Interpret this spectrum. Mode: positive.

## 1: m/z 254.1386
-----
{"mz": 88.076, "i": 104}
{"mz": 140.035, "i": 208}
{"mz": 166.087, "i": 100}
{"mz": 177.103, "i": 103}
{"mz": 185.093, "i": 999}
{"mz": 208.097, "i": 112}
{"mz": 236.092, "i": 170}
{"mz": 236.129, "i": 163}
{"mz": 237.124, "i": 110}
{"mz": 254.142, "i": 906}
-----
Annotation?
Losses from the precursor: H2O to 236.129, C2H6O to 208.097. Low-mass fragments fit 140.035 C6H6NO3+, 88.076 C4H10NO+. RT = 6.6 min

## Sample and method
Source given for the study: cereal vinegar sediment (food)
Mass spectrometer: Q Exactive HF-X
Study design: Untargeted LC-MS/MS profiling of the metabolite composition of cereal vinegar sediment, a precipitate from traditional grain vinegar. Runs are replicate extracts of the same sediment in positive mode; the hepatoprotective mouse study is not part of these runs.
Run details: method: positive mode, HSS T3, Q Exactive HF-X; extract: 80% methanol; material: cereal vinegar sediment
Study: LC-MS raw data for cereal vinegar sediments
Keywords: cereal vinegar sediment, LC-MS
